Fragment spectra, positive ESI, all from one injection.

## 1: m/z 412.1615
m/z 70.0666 intensité 100 | m/z 83.0505 intensité 46 C5H7O+ | m/z 86.0979 intensité 74 | m/z 95.0505 intensité 44 C6H7O+
m/z 99.0453 intensité 53 C5H7O2+ | m/z 102.0566 intensité 43 | m/z 109.0662 intensité 49 C7H9O+ | m/z 110.0616 intensité 44
m/z 111.0454 intensité 52 C6H7O2+ | m/z 119.0871 intensité 41 C9H11+ | m/z 124.0771 intensité 41 | m/z 127.0407 intensité 60 C6H7O3+
m/z 137.0610 intensité 42 C8H9O2+ | m/z 159.0813 intensité 44 C11H11O+ | m/z 173.0971 intensité 43 C12H13O+ | m/z 175.0767 intensité 46 C11H11O2+
m/z 189.0922 intensité 42 C12H13O2+ | m/z 197.0458 intensité 53 C9H9O5+ | m/z 199.1134 intensité 43 C14H15O+ | m/z 213.0925 intensité 42 C14H13O2+
m/z 217.0867 intensité 50 | m/z 227.1084 intensité 48 C15H15O2+ | m/z 271.0995 intensité 42 C16H15O4+ | m/z 349.1362 intensité 51
m/z 377.1263 intensité 46 C19H21O8+ loss of H2O + NH3 | m/z 393.1761 intensité 46 | m/z 394.1537 intensité 71 C19H24NO8+ loss of H2O | m/z 395.1431 intensité 84
ID: Best ion formula, uncertain: C19H26NO9+. A better scan would help confirm this. (p = 0.79). RT = 4.0 min

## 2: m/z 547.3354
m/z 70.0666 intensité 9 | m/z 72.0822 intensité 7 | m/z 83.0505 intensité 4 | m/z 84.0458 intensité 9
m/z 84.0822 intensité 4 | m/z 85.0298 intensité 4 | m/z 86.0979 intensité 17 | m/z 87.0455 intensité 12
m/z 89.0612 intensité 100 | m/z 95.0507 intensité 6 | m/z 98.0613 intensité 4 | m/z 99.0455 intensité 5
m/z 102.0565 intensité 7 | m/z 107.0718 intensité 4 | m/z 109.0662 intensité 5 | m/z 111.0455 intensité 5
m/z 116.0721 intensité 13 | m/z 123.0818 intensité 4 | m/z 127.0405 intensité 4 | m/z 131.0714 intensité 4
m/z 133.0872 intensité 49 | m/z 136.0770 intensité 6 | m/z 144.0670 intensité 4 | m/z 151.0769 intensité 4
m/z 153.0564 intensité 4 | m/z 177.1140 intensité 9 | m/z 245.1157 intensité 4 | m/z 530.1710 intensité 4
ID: Small ions: 136.0770 C8H10NO+, 116.0721 C5H10NO2+, 102.0565 C4H8NO2+. Formula: undetermined. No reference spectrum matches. RT = 4.5 min

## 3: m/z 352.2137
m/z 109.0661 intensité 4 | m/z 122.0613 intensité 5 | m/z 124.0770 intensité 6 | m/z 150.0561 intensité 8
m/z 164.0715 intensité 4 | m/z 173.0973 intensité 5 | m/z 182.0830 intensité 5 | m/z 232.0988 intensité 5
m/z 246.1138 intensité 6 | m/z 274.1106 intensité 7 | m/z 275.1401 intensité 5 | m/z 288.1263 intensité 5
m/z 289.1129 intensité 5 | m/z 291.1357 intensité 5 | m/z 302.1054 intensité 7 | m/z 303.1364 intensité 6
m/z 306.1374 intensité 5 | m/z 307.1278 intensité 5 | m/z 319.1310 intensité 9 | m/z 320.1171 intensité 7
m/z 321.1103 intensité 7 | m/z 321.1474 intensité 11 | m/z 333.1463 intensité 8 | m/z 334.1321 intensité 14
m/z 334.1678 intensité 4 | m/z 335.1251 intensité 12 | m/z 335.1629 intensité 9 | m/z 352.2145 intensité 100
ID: Best ion formula, uncertain: C19H30NO5+. This ion alone may not settle the call. RT = 4.2 min

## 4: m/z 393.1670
m/z 69.0349 intensité 9 C4H5O+ | m/z 70.0666 intensité 18 C4H8N+ | m/z 72.0822 intensité 12 C4H10N+ | m/z 83.0507 intensité 10 C5H7O+
m/z 84.0460 intensité 14 C4H6NO+ | m/z 86.0979 intensité 19 C5H12N+ | m/z 95.0507 intensité 9 C6H7O+ | m/z 98.0615 intensité 11 C5H8NO+
m/z 99.0454 intensité 9 C5H7O2+ | m/z 110.0615 intensité 9 C6H8NO+ | m/z 111.0455 intensité 10 C6H7O2+ | m/z 120.0822 intensité 12 C8H10N+
m/z 124.0770 intensité 11 C7H10NO+ | m/z 126.0563 intensité 15 C6H8NO2+ | m/z 136.0769 intensité 9 C8H10NO+ | m/z 138.0561 intensité 15 C7H8NO2+
m/z 140.0717 intensité 10 C7H10NO2+ | m/z 301.1187 intensité 9 C13H19NO7+• | m/z 315.1351 intensité 9 C14H21NO7+• | m/z 331.1303 intensité 10
m/z 333.1486 intensité 13 C17H21N2O5+ loss of C2H4O2 | m/z 347.1214 intensité 11 | m/z 361.1029 intensité 9 | m/z 361.1416 intensité 10 C18H21N2O6+ loss of CH4O
m/z 375.1200 intensité 19 | m/z 375.1594 intensité 30 C19H23N2O6+ loss of H2O | m/z 376.1453 intensité 21 | m/z 393.1707 intensité 100 C19H25N2O7+ (precursor)
ID: Best ion formula, uncertain: C19H25N2O7+. (p = 0.80). RT = 3.7 min

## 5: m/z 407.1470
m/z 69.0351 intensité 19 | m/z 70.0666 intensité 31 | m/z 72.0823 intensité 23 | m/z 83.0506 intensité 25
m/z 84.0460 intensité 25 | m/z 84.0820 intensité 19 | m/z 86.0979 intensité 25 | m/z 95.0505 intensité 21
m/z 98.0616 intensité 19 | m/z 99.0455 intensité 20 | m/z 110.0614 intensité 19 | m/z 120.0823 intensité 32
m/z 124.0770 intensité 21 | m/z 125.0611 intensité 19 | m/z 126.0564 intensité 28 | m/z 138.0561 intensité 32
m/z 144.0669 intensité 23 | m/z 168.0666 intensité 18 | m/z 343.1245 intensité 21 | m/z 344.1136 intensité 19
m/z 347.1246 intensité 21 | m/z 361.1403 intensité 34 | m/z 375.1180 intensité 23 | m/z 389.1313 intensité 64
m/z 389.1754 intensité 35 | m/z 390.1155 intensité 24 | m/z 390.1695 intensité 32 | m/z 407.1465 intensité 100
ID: Small ions: 168.0666 C8H10NO3+, 144.0669 C6H10NO3+, 138.0561 C7H8NO2+, 126.0564 C6H8NO2+, 125.0611 C7H9O2+, 124.0770 C7H10NO+, 120.0823 C8H10N+, 110.0614 C6H8NO+, 99.0455 C5H7O2+, 95.0505 C6H7O+, 84.0820 C5H10N+. Commonly read as 120.0823 (phenylalanine immonium), 84.0820 (lysine or pipecolate immonium), though other structures fit. Formula: undetermined. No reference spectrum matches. RT = 3.7 min

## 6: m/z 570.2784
m/z 58.0666 intensité 54 C3H8N+ | m/z 70.0666 intensité 15 C4H8N+ | m/z 72.0823 intensité 7 C4H10N+ | m/z 83.0506 intensité 31 C5H7O+
m/z 84.0459 intensité 10 C4H6NO+ | m/z 84.0822 intensité 6 C5H10N+ | m/z 85.0298 intensité 9 C4H5O2+ | m/z 86.0978 intensité 8 C5H12N+
m/z 88.0773 intensité 8 C4H10NO+ | m/z 96.0820 intensité 6 C6H10N+ | m/z 98.0616 intensité 9 C5H8NO+ | m/z 99.0454 intensité 7 C5H7O2+
m/z 101.0610 intensité 7 C5H9O2+ | m/z 110.0612 intensité 9 C6H8NO+ | m/z 111.0455 intensité 10 C6H7O2+ | m/z 112.0771 intensité 13 C6H10NO+
m/z 116.0720 intensité 8 C5H10NO2+ | m/z 120.0822 intensité 6 C8H10N+ | m/z 124.0770 intensité 100 C7H10NO+ | m/z 126.0563 intensité 14 C6H8NO2+
m/z 127.0404 intensité 6 C6H7O3+ | m/z 138.0562 intensité 11 C7H8NO2+ | m/z 142.0874 intensité 12 C7H12NO2+ | m/z 156.1031 intensité 15 C8H14NO2+
m/z 168.0668 intensité 6 C8H10NO3+ | m/z 170.0825 intensité 9 C8H12NO3+ | m/z 174.1140 intensité 58 C8H16NO3+ | m/z 188.1297 intensité 50 C9H18NO3+
ID: Best ion formula, uncertain: C24H44NO14+. (p = 0.56). RT = 3.4 min

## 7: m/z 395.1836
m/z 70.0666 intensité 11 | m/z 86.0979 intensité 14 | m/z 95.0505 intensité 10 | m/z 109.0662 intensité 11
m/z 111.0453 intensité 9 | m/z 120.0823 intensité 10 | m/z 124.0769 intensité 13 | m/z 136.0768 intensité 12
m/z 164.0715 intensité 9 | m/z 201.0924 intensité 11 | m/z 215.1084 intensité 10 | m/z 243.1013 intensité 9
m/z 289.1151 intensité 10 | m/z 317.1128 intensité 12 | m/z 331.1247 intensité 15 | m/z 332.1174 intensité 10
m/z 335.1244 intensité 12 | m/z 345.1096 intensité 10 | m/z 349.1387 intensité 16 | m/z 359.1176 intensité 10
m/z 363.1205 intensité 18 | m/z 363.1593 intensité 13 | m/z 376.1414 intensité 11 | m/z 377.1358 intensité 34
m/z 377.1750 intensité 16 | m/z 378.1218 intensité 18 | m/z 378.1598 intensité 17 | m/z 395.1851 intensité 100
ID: Neutral losses: NH3 to 378.1598, H2O to 377.1750, CH4O to 363.1593. Small ions: 136.0768 C8H10NO+, 124.0769 C7H10NO+, 120.0823 C8H10N+, 111.0453 C6H7O2+, 109.0662 C7H9O+, 95.0505 C6H7O+. Commonly read as 136.0768 (tyrosine immonium), 120.0823 (phenylalanine immonium), though other structures fit. Formula: undetermined. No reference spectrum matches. RT = 4.1 min

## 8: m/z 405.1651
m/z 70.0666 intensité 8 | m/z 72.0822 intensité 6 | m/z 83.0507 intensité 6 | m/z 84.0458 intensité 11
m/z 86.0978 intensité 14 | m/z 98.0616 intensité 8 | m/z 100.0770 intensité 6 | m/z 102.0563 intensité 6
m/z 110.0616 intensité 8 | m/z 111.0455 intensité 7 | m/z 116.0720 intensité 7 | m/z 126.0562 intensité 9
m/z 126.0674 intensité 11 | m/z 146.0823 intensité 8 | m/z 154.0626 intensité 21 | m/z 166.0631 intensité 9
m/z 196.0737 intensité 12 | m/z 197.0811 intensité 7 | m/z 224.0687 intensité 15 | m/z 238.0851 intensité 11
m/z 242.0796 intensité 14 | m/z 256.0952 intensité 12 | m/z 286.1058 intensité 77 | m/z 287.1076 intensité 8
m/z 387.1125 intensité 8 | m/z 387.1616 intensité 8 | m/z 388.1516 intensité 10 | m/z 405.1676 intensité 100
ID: Small ions: 154.0626 C6H8N3O2+, 146.0823 C6H12NO3+, 126.0674 C5H8N3O+, 126.0562 C6H8NO2+, 116.0720 C5H10NO2+, 111.0455 C6H7O2+, 110.0616 C6H8NO+, 102.0563 C4H8NO2+, 100.0770 C5H10NO+. Formula: undetermined. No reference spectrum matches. RT = 3.2 min

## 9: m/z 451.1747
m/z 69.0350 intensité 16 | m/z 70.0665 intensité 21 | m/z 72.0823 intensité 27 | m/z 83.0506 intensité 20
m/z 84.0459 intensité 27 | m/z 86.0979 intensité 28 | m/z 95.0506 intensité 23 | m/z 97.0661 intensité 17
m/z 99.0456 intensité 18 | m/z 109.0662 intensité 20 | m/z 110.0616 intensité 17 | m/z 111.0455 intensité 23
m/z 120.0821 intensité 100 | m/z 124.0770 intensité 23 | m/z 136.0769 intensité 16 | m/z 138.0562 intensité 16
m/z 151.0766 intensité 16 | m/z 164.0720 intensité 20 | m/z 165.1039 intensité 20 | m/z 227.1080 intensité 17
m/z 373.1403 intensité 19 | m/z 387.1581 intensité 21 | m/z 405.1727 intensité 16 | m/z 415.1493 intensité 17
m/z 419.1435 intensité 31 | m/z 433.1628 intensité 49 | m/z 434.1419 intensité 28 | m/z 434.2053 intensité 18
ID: Small ions: 165.1039 C9H13N2O+, 138.0562 C7H8NO2+, 136.0769 C8H10NO+, 124.0770 C7H10NO+, 120.0821 C8H10N+, 111.0455 C6H7O2+, 110.0616 C6H8NO+, 109.0662 C7H9O+, 97.0661 C6H9O+. Commonly read as 136.0769 (tyrosine immonium), 120.0821 (phenylalanine immonium), though other structures fit. Formula: undetermined. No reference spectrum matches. RT = 4.2 min

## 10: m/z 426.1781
m/z 69.0350 intensité 86 C4H5O+ | m/z 70.0666 intensité 75 | m/z 83.0506 intensité 77 C5H7O+ | m/z 95.0506 intensité 91 C6H7O+
m/z 97.0661 intensité 73 C6H9O+ | m/z 99.0455 intensité 84 C5H7O2+ | m/z 102.0563 intensité 72 | m/z 109.0661 intensité 100 C7H9O+
m/z 111.0455 intensité 80 C6H7O2+ | m/z 121.0662 intensité 75 C8H9O+ | m/z 135.0818 intensité 68 | m/z 175.0766 intensité 74 C11H11O2+
m/z 187.0770 intensité 65 C12H11O2+ | m/z 189.0920 intensité 73 C12H13O2+ | m/z 199.1130 intensité 68 C14H15O+ | m/z 201.0925 intensité 79 C13H13O2+
m/z 213.0935 intensité 74 C14H13O2+ | m/z 215.1077 intensité 88 C14H15O2+ | m/z 241.1238 intensité 65 C16H17O2+ | m/z 255.1031 intensité 74
m/z 257.1190 intensité 77 C16H17O3+ | m/z 273.1154 intensité 68 C16H17O4+ | m/z 345.1369 intensité 67 C19H21O6+ loss of CH7NO3 | m/z 391.1451 intensité 88
m/z 407.1393 intensité 86 | m/z 408.1333 intensité 86 | m/z 408.1771 intensité 66 | m/z 409.1633 intensité 85
ID: Best ion formula, uncertain: C20H28NO9+. (p = 0.78). RT = 4.4 min

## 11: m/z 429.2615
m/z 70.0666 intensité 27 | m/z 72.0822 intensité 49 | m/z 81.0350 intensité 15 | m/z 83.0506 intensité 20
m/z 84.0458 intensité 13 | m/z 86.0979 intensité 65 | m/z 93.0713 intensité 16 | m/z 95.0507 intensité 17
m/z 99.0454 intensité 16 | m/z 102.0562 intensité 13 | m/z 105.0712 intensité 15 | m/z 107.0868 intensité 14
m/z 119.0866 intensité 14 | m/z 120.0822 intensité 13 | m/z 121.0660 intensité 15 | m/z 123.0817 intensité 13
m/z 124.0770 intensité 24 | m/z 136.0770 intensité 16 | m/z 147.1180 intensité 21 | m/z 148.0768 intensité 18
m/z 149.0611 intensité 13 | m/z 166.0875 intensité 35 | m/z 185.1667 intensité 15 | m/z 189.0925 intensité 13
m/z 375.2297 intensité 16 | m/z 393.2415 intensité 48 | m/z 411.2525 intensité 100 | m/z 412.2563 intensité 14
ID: Neutral losses: H2O to 411.2525, 2 H2O to 393.2415. Small ions: 147.1180 C11H15+, 136.0770 C8H10NO+, 124.0770 C7H10NO+, 121.0660 C8H9O+, 120.0822 C8H10N+, 119.0866 C9H11+, 107.0868 C8H11+, 105.0712 C8H9+, 102.0562 C4H8NO2+, 99.0454 C5H7O2+. Commonly read as 136.0770 (tyrosine immonium), though other structures fit. Formula: undetermined. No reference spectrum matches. RT = 4.2 min

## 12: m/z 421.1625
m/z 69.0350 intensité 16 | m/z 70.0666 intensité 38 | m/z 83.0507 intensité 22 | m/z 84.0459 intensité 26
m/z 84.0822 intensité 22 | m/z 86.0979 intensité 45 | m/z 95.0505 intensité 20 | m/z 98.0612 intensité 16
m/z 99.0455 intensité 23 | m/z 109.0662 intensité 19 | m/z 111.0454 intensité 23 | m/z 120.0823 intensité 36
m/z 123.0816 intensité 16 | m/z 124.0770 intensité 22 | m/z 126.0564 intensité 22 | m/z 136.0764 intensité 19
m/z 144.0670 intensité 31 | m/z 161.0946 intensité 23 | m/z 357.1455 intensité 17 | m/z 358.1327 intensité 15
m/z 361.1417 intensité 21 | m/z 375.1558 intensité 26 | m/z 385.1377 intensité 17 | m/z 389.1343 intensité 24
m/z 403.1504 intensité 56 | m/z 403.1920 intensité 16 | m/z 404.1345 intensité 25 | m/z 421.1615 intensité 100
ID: Neutral losses: C2H4O2 to 361.1417. Small ions: 144.0670 C6H10NO3+, 126.0564 C6H8NO2+, 124.0770 C7H10NO+, 120.0823 C8H10N+, 111.0454 C6H7O2+, 109.0662 C7H9O+, 99.0455 C5H7O2+, 98.0612 C5H8NO+, 95.0505 C6H7O+. Commonly read as 120.0823 (phenylalanine immonium), though other structures fit. Formula: undetermined. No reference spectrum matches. RT = 4.0 min

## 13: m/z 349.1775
m/z 56.0509 intensité 14 C3H6N+ | m/z 83.0506 intensité 11 C5H7O+ | m/z 86.0978 intensité 13 C5H12N+ | m/z 98.0614 intensité 16 C5H8NO+
m/z 105.0713 intensité 9 C8H9+ | m/z 109.0663 intensité 15 C7H9O+ | m/z 120.0822 intensité 20 C8H10N+ | m/z 127.0404 intensité 14 C6H7O3+
m/z 157.1024 intensité 9 C12H13+ | m/z 158.0828 intensité 26 C7H12NO3+ | m/z 169.0875 intensité 17 C9H13O3+ | m/z 171.1182 intensité 9 C13H15+
m/z 173.0975 intensité 9 C12H13O+ | m/z 192.0704 intensité 12 | m/z 199.0444 intensité 20 | m/z 217.0549 intensité 12
m/z 229.0857 intensité 11 | m/z 285.1174 intensité 9 | m/z 289.1186 intensité 15 | m/z 303.1304 intensité 12
m/z 304.1936 intensité 9 | m/z 317.1152 intensité 20 | m/z 317.1525 intensité 19 C17H21N2O4+ loss of CH4O | m/z 331.1280 intensité 14
m/z 331.1668 intensité 14 | m/z 332.1160 intensité 10 | m/z 332.1526 intensité 15 C18H22NO5+ loss of NH3 | m/z 349.1796 intensité 100 C18H25N2O5+ (precursor)
ID: Best ion formula, uncertain: C18H25N2O5+. This spectrum alone may not be enough to confirm it. (p = 0.62). RT = 4.6 min

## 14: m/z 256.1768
m/z 70.0665 intensité 7 C4H8N+ | m/z 72.0822 intensité 6 C4H10N+ | m/z 74.0614 intensité 6 C3H8NO+ | m/z 82.0666 intensité 5 C5H8N+
m/z 83.0505 intensité 6 C5H7O+ | m/z 84.0457 intensité 6 C4H6NO+ | m/z 84.0822 intensité 8 C5H10N+ | m/z 86.0980 intensité 7 C5H12N+
m/z 89.0611 intensité 100 C4H9O2+ | m/z 98.0615 intensité 19 C5H8NO+ | m/z 101.0610 intensité 6 C5H9O2+ | m/z 107.0868 intensité 5 C8H11+
m/z 110.0614 intensité 6 C6H8NO+ | m/z 112.0773 intensité 5 C6H10NO+ | m/z 121.0659 intensité 6 C8H9O+ | m/z 133.0872 intensité 54
m/z 134.0905 intensité 5 | m/z 151.0982 intensité 5 C6H15O4+ | m/z 164.1086 intensité 6 | m/z 177.1139 intensité 6 C8H17O4+ loss of C2H9NO2
m/z 182.1192 intensité 12 | m/z 196.0990 intensité 5 | m/z 196.1352 intensité 6 | m/z 197.1307 intensité 5
m/z 210.1510 intensité 7 | m/z 211.1464 intensité 9 | m/z 238.1462 intensité 9 | m/z 239.1512 intensité 47 C10H23O6+ loss of NH3
ID: Best ion formula, uncertain: C10H26NO6+. (p = 0.82). RT = 3.1 min.
Chance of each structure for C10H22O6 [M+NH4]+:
pentaethylene glycol, OCCOCCOCCOCCOCCO: 0.20
something else: 0.80

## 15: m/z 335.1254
m/z 70.0666 intensité 11 C4H8N+ | m/z 84.0457 intensité 8 C4H6NO+ | m/z 85.0297 intensité 7 C4H5O2+ | m/z 86.0979 intensité 11 C5H12N+
m/z 107.0868 intensité 9 C8H11+ | m/z 120.0820 intensité 8 C8H10N+ | m/z 122.0613 intensité 9 C7H8NO+ | m/z 124.0770 intensité 8 C7H10NO+
m/z 136.0771 intensité 7 C8H10NO+ | m/z 173.0968 intensité 7 C12H13O+ | m/z 205.1011 intensité 7 | m/z 244.0990 intensité 7 C14H14NO3+ loss of C2H5NO3
m/z 257.0970 intensité 7 | m/z 271.1065 intensité 8 C12H17NO6+• | m/z 272.0909 intensité 7 | m/z 275.1410 intensité 12
m/z 289.1192 intensité 14 | m/z 290.1111 intensité 8 | m/z 290.1429 intensité 8 | m/z 291.1366 intensité 9 C15H19N2O4+ loss of CO2
m/z 303.0999 intensité 9 C15H15N2O5+ loss of CH4O | m/z 303.1367 intensité 21 | m/z 316.1934 intensité 7 | m/z 317.1153 intensité 30 C16H17N2O5+ loss of H2O
m/z 317.1522 intensité 34 | m/z 318.1010 intensité 9 C16H16NO6+ loss of NH3 | m/z 318.1391 intensité 16 | m/z 335.1263 intensité 100 C16H19N2O6+ (precursor)
ID: Best ion formula, uncertain: C16H19N2O6+. Possibly formed in the source. (p = 0.54). RT = 3.7 min

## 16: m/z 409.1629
m/z 83.0506 intensité 35 C5H7O+ | m/z 86.0978 intensité 46 C5H12N+ | m/z 95.0507 intensité 37 C6H7O+ | m/z 109.0662 intensité 34 C7H9O+
m/z 120.0823 intensité 32 C8H10N+ | m/z 124.0771 intensité 34 C7H10NO+ | m/z 136.0770 intensité 42 C8H10NO+ | m/z 157.1022 intensité 32 C12H13+
m/z 173.0976 intensité 34 C12H13O+ | m/z 201.0929 intensité 32 C13H13O2+ | m/z 213.0931 intensité 35 C14H13O2+ | m/z 215.1080 intensité 36 C14H15O2+
m/z 241.1243 intensité 31 C16H17O2+ | m/z 243.1029 intensité 33 C15H15O3+ | m/z 299.1316 intensité 33 | m/z 317.1104 intensité 33
m/z 331.1277 intensité 50 | m/z 332.1165 intensité 44 C17H18NO6+ loss of C2H7NO2 | m/z 345.1395 intensité 38 | m/z 346.1329 intensité 30 C18H20NO6+ loss of CH5NO2
m/z 349.1393 intensité 40 | m/z 359.1235 intensité 36 | m/z 363.1530 intensité 46 | m/z 373.1320 intensité 33
m/z 377.1354 intensité 69 | m/z 391.1503 intensité 86 | m/z 392.1327 intensité 43 | m/z 409.1598 intensité 100 C19H25N2O8+ (precursor)
ID: Best ion formula, uncertain: C19H25N2O8+. This ion alone may not settle the call. (p = 0.80). RT = 4.6 min

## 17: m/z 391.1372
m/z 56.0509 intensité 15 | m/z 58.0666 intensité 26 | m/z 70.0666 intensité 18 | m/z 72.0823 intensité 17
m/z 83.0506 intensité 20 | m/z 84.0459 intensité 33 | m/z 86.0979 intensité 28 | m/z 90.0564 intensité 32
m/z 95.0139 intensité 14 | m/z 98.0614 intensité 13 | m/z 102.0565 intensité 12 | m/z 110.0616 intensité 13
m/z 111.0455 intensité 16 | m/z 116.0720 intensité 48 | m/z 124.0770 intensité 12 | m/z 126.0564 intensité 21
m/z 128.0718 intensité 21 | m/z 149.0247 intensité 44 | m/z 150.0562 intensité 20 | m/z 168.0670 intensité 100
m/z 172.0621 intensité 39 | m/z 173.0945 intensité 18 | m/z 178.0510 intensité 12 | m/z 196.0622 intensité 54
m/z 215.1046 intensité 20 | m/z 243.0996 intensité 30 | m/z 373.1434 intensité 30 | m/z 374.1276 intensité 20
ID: Neutral losses: C6H8O6 to 215.1046. Small ions: 172.0621 C7H10NO4+, 168.0670 C8H10NO3+, 128.0718 C6H10NO2+, 126.0564 C6H8NO2+, 124.0770 C7H10NO+, 116.0720 C5H10NO2+, 111.0455 C6H7O2+, 110.0616 C6H8NO+, 98.0614 C5H8NO+, 95.0139 C5H3O2+. Formula: undetermined. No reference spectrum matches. RT = 3.5 min

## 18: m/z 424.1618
m/z 70.0666 intensité 58 | m/z 83.0506 intensité 55 C5H7O+ | m/z 86.0979 intensité 50 | m/z 95.0505 intensité 66 C6H7O+
m/z 99.0456 intensité 46 C5H7O2+ | m/z 109.0662 intensité 56 C7H9O+ | m/z 111.0454 intensité 49 C6H7O2+ | m/z 120.0822 intensité 70
m/z 136.0770 intensité 64 | m/z 185.0977 intensité 52 C13H13O+ | m/z 201.0921 intensité 56 C13H13O2+ | m/z 213.0932 intensité 57 C14H13O2+
m/z 227.1078 intensité 56 C15H15O2+ | m/z 229.0872 intensité 47 C14H13O3+ | m/z 239.1089 intensité 54 C16H15O2+ | m/z 241.0880 intensité 49 C15H13O3+
m/z 243.1034 intensité 57 C15H15O3+ | m/z 255.1032 intensité 54 C16H15O3+ | m/z 273.1151 intensité 50 C16H17O4+ | m/z 346.1300 intensité 47 C15H22O9+•
m/z 361.1350 intensité 61 | m/z 389.1267 intensité 57 C20H21O8+ loss of H2O + NH3 | m/z 391.1537 intensité 47 | m/z 392.1369 intensité 57 C19H22NO8+ loss of CH4O
m/z 393.1257 intensité 47 | m/z 406.1521 intensité 100 C20H24NO8+ loss of H2O | m/z 407.1391 intensité 84 | m/z 424.1559 intensité 83
ID: Best ion formula, uncertain: C20H26NO9+. (p = 0.82). RT = 4.4 min

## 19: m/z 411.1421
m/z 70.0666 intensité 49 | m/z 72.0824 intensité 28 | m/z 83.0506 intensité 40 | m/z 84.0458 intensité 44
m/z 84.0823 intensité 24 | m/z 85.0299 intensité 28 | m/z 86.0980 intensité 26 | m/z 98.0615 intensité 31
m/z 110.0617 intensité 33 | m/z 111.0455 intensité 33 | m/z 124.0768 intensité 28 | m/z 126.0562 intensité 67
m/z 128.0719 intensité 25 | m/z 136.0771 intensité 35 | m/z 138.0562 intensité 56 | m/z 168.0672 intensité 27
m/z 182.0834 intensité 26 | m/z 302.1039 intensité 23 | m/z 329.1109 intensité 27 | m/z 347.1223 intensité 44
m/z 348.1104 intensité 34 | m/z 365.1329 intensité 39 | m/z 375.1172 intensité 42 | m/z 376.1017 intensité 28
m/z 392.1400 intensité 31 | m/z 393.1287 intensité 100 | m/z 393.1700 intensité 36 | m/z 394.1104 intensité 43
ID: Small ions: 168.0672 C8H10NO3+, 138.0562 C7H8NO2+, 136.0771 C8H10NO+, 128.0719 C6H10NO2+, 126.0562 C6H8NO2+, 124.0768 C7H10NO+, 111.0455 C6H7O2+, 98.0615 C5H8NO+. Commonly read as 136.0771 (tyrosine immonium), though other structures fit. Formula: undetermined. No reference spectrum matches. RT = 3.2 min

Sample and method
Listed for the study as a whole: Synechococcus, environmental samples
Acquired on: Q Exactive
Run details: method: Pos mode, MS2
Study: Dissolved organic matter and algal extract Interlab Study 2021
